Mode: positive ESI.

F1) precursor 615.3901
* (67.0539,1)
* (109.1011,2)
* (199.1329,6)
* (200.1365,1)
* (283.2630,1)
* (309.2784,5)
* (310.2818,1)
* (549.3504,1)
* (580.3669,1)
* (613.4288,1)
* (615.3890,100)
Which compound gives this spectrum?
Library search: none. No formula scored well. Fragments with one fitting formula: 109.1011 C8H13+, 67.0539 C5H7+. RT 20.8 min.

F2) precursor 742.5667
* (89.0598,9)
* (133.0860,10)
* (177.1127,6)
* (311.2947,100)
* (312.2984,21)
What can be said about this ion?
Tentatively CCCCCCCCCCCCCCCCCC(=O)OCCOCCOCCOCCOCCOCCOCCOCCOCCOCCO or a related isomer (C38H76O12, [M+NH4]+). Likely class: Fatty Acyls. (p = 0.69). RT 21.1 min.
Annotated peaks: 311.2947 C20H39O2+; 177.1127 C8H17O4+; 133.0860 C6H13O3+; 89.0598 C4H9O2+
Chance of each structure for C38H76O12 [M+NH4]+: 69% CCCCCCCCCCCCCCCCCC(=O)OCCOCCOCCOCCOCCOCCOCCOCCOCCOCCO; 31% none of these

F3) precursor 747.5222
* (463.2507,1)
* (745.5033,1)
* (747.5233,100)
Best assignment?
Composition C38H76NaO12+; not identified further. Another ion of the same compound would help confirm this. RT 21.1 min.

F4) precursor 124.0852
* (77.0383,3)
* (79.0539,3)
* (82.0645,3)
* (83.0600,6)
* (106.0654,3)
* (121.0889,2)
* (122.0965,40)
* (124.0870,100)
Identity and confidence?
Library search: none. No formula scored well. Fragments with one fitting formula: 83.0600 C4H7N2+, 82.0645 C5H8N+, 79.0539 C6H7+, 77.0383 C6H5+. RT 21.4 min.

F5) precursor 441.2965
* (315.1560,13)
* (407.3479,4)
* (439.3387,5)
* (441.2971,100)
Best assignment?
Tentatively Diisononyl phthalate, CC(C)CCCCCCOC(=O)c1ccccc1C(=O)OCCCCCCC(C)C or a related isomer (C26H42O4, [M+Na]+). Likely class: Benzene and substituted derivatives. A better scan would help confirm this. (p = 0.69). RT 21.5 min.
Annotated peaks: 441.2971 C26H42NaO4+ precursor; 315.1560 C17H24NaO4+
Chance of each structure for C26H42O4 [M+Na]+: 46% Diisononyl phthalate, CC(C)CCCCCCOC(=O)c1ccccc1C(=O)OCCCCCCC(C)C; 11% Bis(3,5,5-trimethylhexyl) phthalate, CC(CCOC(=O)c1ccccc1C(=O)OCCC(C)CC(C)(C)C)CC(C)(C)C; 7% bis(2,4-dimethylheptyl) benzene-1,2-dicarboxylate, CCCC(C)CC(C)COC(=O)c1ccccc1C(=O)OCC(C)CC(C)CCC; 5% Dinonyl phthalate, CCCCCCCCCOC(=O)c1ccccc1C(=O)OCCCCCCCCC; 4% Di(2,6-dimethyl-4-heptyl) phthalate, CC(C)CC(CC(C)C)OC(=O)c1ccccc1C(=O)OC(CC(C)C)CC(C)C; 27% none of these

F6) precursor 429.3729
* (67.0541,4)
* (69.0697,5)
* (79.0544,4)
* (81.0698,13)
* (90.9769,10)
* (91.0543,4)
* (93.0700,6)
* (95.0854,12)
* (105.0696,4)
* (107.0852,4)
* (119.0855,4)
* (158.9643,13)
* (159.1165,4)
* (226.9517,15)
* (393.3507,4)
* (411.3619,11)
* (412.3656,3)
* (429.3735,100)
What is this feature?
Tentative composition C29H49O2+. (p = 0.77). RT 21.9 min.
Annotated peaks: 429.3735 C29H49O2+ precursor; 411.3619 C29H47O+ (H2O lost); 393.3507 C29H45+ (2 H2O lost); 159.1165 C12H15+; 119.0855 C9H11+; 107.0852 C8H11+; 105.0696 C8H9+; 95.0854 C7H11+; 93.0700 C7H9+; 91.0543 C7H7+; 81.0698 C6H9+; 79.0544 C6H7+; 69.0697 C5H9+; 67.0541 C5H7+
Chance of each structure for C29H48O2 [M+H]+: 24% CCC(CCC(C)C1CCC2C3C(=O)C=C4CC(O)CCC4(C)C3CCC12C)C(C)C; 7% 1alpha-Hydroxyvitamin D5, C=C1C(=CC=C2CCCC3(C)C2CCC3C(C)CCC(CC)C(C)C)CC(O)CC1O; 7% 1alpha-hydroxy-26,27-dimethylvitamin D3, C=C1C(=CC=C2CCCC3(C)C2CCC3C(C)CCCC(CC)CC)CC(O)CC1O; 7% 6alpha-hydroxystigmast-4-en-3-one, CCC(CCC(C)C1CCC2C3CC(O)C4=CC(=O)CCC4(C)C3CCC12C)C(C)C; 5% CCC(CCC(C)C1CCC2C3C(C=O)=C4CC(O)CCC4(C)C3CCC12C)C(C)C; 50% none of these

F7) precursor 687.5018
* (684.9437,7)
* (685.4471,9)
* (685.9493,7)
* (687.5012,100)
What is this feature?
Likely inorganic or metal-containing ion. (p = 0.80). RT 22.2 min.

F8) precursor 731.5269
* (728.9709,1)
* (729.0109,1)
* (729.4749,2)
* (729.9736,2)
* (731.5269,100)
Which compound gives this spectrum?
Tentative composition C38H76NaO11+. Another ion of the same compound would help confirm this. RT 22.2 min.

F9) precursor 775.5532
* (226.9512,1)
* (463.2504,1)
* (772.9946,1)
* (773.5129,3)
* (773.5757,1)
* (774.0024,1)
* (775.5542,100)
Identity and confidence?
Tentative composition C40H80NaO12+. Another ion of the same compound would help confirm this. RT 22.3 min.

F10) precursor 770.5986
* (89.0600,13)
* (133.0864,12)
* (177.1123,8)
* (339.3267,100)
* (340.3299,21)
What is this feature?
C40H84NO12+; most likely C40H80O12 as [M+NH4]+. No structure assigned. (p = 0.83). RT 22.4 min.
Annotated peaks: 339.3267 C22H43O2+; 177.1123 C8H17O4+; 133.0864 C6H13O3+; 89.0600 C4H9O2+
Chance of each structure for C40H80O12 [M+NH4]+: 14% CCCCCCCCCCCCCCCCCCCC(=O)OCCOCCOCCOCCOCCOCCOCCOCCOCCOCCO (in silico); 3% CCCCCCCCC=CCCCCCCCCOCCOCCOCCOCCOCCOCCOCCOCCOCCOCCOCCO (in silico); 83% none of these

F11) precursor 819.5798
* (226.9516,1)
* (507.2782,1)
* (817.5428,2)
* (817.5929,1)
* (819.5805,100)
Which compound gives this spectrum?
Tentative composition C42H84NaO13+. Another ion of the same compound would help confirm this. RT 22.4 min.

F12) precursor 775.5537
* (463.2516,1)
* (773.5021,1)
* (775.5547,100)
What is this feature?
C40H80NaO12+; most likely C40H80O12 as [M+Na]+. No structure assigned. Another ion of the same compound would help confirm this. (p = 0.79). RT 22.4 min.
Annotated peaks: 775.5547 C40H80NaO12+ precursor; 463.2516 C20H40NaO10+

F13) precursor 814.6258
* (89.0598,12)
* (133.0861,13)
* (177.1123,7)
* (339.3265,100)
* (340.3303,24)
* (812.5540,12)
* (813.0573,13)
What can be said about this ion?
C42H88NO13+; most likely C42H84O13 as [M+NH4]+. No structure assigned. (p = 0.82). RT 22.5 min.
Annotated peaks: 339.3265 C22H43O2+; 177.1123 C8H17O4+; 133.0861 C6H13O3+; 89.0598 C4H9O2+
Chance of each structure for C42H84O13 [M+NH4]+: 19% CCCCCCCCCCCCCCCCCCCC(=O)OCCOCCOCCOCCOCCOCCOCCOCCOCCOCCOCCO (in silico); 81% none of these

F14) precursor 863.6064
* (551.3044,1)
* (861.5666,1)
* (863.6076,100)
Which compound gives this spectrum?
C44H88NaO14+; most likely C44H88O14 as [M+Na]+. No structure assigned. Another ion of the same compound would help confirm this. (p = 0.79). RT 22.5 min.
Annotated peaks: 863.6076 C44H88NaO14+ precursor; 551.3044 C24H48NaO12+

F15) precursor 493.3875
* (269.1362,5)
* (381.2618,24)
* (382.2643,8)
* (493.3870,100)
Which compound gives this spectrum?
C28H54NaO5+; most likely C28H54O5 as [M+Na]+. No structure assigned. (p = 0.84). RT 22.7 min.
Annotated peaks: 493.3870 C28H54NaO5+ precursor; 381.2618 C20H38NaO5+; 269.1362 C12H22NaO5+
Chance of each structure for C28H54O5 [M+Na]+: 21% 2-ethylhexyl 6-[6-(2-ethylhexoxy)-6-oxohexoxy]hexanoate, CCCCC(CC)COC(=O)CCCCCOCCCCCC(=O)OCC(CC)CCCC; 3% CCCCC(CC)COC(=O)CC(OCC(CC)CCCC)C(=O)OCC(CC)CCCC (in silico); 76% none of these

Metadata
Listed for the study as a whole: Alphaproteobacteria, Gammaproteobacteria, Epsilonproteobacteria, Rubrobacteridae
MS platform: maXis
Study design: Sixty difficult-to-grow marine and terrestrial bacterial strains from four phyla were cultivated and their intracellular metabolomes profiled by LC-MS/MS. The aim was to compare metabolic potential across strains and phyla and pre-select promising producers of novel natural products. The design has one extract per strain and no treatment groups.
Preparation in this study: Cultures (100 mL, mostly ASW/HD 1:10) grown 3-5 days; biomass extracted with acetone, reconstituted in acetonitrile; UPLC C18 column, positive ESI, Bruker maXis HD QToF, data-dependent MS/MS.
Method: C18 reversed phase, positive ESI, maXis QToF
Material: bacterial cells
Extract: acetone extract of biomass
Study: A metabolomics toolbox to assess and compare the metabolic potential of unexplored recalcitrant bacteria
